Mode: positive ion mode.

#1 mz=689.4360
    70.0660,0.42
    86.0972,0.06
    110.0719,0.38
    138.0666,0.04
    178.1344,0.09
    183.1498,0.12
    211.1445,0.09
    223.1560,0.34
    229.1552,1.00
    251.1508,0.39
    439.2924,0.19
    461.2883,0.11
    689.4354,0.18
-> [M+H]+ of C34H56N8O7; a weak lead is CC(C)CC(NC(=O)C1CCCN1C(=O)C(CC(C)C)NC(=O)C1CCCN1C(=O)C(CC(C)C)NC(=O)C(N)Cc1cnc[nH]1)C(=O)O or something close to it. (p = 0.51). Eluted at 539 s.
Annotated peaks: 689.4354 C34H57N8O7+ (precursor) | 461.2883 C23H37N6O4+ | 439.2924 C22H39N4O5+ | 251.1508 C12H19N4O2+ | 229.1552 C11H21N2O3+ | 223.1560 C11H19N4O+ | 211.1445 C11H19N2O2+ | 183.1498 C10H19N2O+ | 178.1344 C10H16N3+ | 138.0666 C6H8N3O+ | 110.0719 C5H8N3+ | 86.0972 C5H12N+ | 70.0660 C4H8N+
Candidates for C34H56N8O7 [M+H]+, with the chance of each: CC(C)CC(NC(=O)C1CCCN1C(=O)C(CC(C)C)NC(=O)C1CCCN1C(=O)C(CC(C)C)NC(=O)C(N)Cc1cnc[nH]1)C(=O)O 0.31 | CC(C)CC(N)C(=O)NC(Cc1cnc[nH]1)C(=O)NC(CC(C)C)C(=O)N1CCCC1C(=O)NC(CC(C)C)C(=O)N1CCCC1C(=O)O 0.04 | none of these 0.65

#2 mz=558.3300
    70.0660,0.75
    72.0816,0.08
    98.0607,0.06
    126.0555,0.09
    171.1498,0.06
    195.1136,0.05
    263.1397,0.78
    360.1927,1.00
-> [M+H]+ of C29H43N5O6; a weak lead is CC(C)C(N)C(=O)NC(C(=O)N1CCCC1C(=O)N1CCCC1C(=O)NC(Cc1ccccc1)C(=O)O)C(C)C or something close to it. (p = 0.67). Eluted at 538 s.
Annotated peaks: 360.1927 C19H26N3O4+ (loss of C10H18N2O2) | 263.1397 C14H19N2O3+ | 195.1136 C10H15N2O2+ | 171.1498 C9H19N2O+ | 126.0555 C6H8NO2+ | 98.0607 C5H8NO+ | 72.0816 C4H10N+ | 70.0660 C4H8N+
Candidates for C29H43N5O6 [M+H]+, with the chance of each: CC(C)C(N)C(=O)NC(C(=O)N1CCCC1C(=O)N1CCCC1C(=O)NC(Cc1ccccc1)C(=O)O)C(C)C 0.67 | none of these 0.33

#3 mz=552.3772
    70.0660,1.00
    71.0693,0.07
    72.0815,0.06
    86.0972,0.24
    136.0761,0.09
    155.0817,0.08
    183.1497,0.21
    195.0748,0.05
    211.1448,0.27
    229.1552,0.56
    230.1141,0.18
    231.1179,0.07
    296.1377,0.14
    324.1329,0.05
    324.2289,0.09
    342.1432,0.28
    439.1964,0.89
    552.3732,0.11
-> Likely formula C28H49N5O6 ([M+H]+, ion C28H50N5O6+). (p = 0.89). Eluted at 540 s.
Annotated peaks: 552.3732 C28H50N5O6+ (precursor) | 324.2289 C17H30N3O3+ | 296.1377 C14H20N2O5+• | 230.1141 C9H16N3O4+ | 229.1552 C11H21N2O3+ | 211.1448 C11H19N2O2+ | 183.1497 C10H19N2O+ | 155.0817 C7H11N2O2+ | 136.0761 C8H10NO+ | 86.0972 C5H12N+ | 72.0815 C4H10N+ | 70.0660 C4H8N+
Candidates for C28H49N5O6 [M+H]+, with the chance of each: CC(C)CC(N)C(=O)N1CCCC1C(=O)NC(CC(C)C)C(=O)N1CCCC1C(=O)NC(CC(C)C)C(=O)O 0.23 | CCC(C)C(N)C(=O)N1CCCC1C(=O)NC(C(=O)N1CCCC1C(=O)NC(C(=O)O)C(C)CC)C(C)CC (in silico) 0.08 | none of these 0.69

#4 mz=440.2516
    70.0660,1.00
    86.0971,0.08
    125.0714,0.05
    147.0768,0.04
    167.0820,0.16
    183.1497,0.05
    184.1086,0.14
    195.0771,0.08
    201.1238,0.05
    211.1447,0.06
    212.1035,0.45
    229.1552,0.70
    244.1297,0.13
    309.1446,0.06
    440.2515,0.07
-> Likely formula C20H33N5O6 ([M+H]+, ion C20H34N5O6+). A better scan would help confirm this. (p = 0.92). Eluted at 538 s.
Annotated peaks: 440.2515 C20H34N5O6+ (precursor) | 244.1297 C10H18N3O4+ (loss of C10H16N2O2) | 229.1552 C11H21N2O3+ | 212.1035 C9H14N3O3+ | 211.1447 C11H19N2O2+ | 201.1238 C9H17N2O3+ | 195.0771 C9H11N2O3+ | 184.1086 C8H14N3O2+ | 183.1497 C10H19N2O+ | 167.0820 C8H11N2O2+ | 147.0768 C5H11N2O3+ | 125.0714 C6H9N2O+ | 86.0971 C5H12N+ | 70.0660 C4H8N+

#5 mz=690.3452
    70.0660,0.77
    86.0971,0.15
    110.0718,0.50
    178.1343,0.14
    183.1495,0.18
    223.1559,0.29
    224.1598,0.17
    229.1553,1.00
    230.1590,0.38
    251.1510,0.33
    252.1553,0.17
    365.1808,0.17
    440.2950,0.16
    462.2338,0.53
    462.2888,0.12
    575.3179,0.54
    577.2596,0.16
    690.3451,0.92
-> Likely formula C30H49N7O10 ([M+Na]+, ion C30H49N7NaO10+). A better scan would help confirm this. (p = 0.91). Eluted at 539 s.
Annotated peaks: 690.3451 C30H49N7NaO10+ (precursor) | 577.2596 C24H38N6NaO9+ (loss of C6H11NO) | 575.3179 C26H44N6NaO7+ (loss of C4H5NO3) | 251.1510 C12H19N4O2+ | 229.1553 C11H21N2O3+ | 224.1598 C7H19N7Na+ | 223.1559 C11H19N4O+ | 183.1495 C10H19N2O+ | 178.1343 C10H16N3+ | 110.0718 C5H8N3+ | 86.0971 C5H12N+ | 70.0660 C4H8N+

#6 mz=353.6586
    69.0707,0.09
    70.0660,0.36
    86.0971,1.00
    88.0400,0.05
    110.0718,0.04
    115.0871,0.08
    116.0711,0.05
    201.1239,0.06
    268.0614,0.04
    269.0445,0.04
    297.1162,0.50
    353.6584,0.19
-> Fragments with one fitting formula: 115.0871 C5H11N2O+, 88.0400 C3H6NO2+, 86.0971 C5H12N+. Commonly read as 86.0971 (leucine or isoleucine immonium), though other structures fit. No formula scored well. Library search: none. Eluted at 538 s.

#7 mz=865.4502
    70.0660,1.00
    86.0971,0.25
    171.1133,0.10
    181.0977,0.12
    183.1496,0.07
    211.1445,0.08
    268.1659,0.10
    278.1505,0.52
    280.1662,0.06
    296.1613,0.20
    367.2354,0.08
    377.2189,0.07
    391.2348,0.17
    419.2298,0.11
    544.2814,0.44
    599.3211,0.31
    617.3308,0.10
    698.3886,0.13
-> Tentative composition C40H65N8O11S+. A better scan would help confirm this. (p = 0.76). Eluted at 540 s.
Annotated peaks: 367.2354 C18H31N4O4+ | 296.1613 C14H22N3O4+ | 280.1662 C14H22N3O3+ | 278.1505 C14H20N3O3+ | 268.1659 C13H22N3O3+ | 211.1445 C11H19N2O2+ | 183.1496 C10H19N2O+ | 171.1133 C8H15N2O2+ | 86.0971 C5H12N+ | 70.0660 C4H8N+

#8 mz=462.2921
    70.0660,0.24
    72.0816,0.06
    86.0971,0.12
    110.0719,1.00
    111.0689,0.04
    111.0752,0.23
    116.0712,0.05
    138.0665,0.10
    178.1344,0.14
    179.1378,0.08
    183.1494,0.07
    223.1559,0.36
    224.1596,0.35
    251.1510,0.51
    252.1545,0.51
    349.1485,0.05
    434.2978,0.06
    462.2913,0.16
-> Fragments with one fitting formula: 138.0665 C6H8N3O+, 110.0719 C5H8N3+, 86.0971 C5H12N+. Commonly read as 110.0719 (histidine immonium), though other structures fit. No formula scored well. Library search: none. Eluted at 540 s.

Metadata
Species: Pseudomonas donghuensis
Acquired on: Q Exactive
Preparation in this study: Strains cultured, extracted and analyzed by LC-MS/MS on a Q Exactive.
Run details: strain: HYS
Title: Tiny Earth JGI strains Batch 1
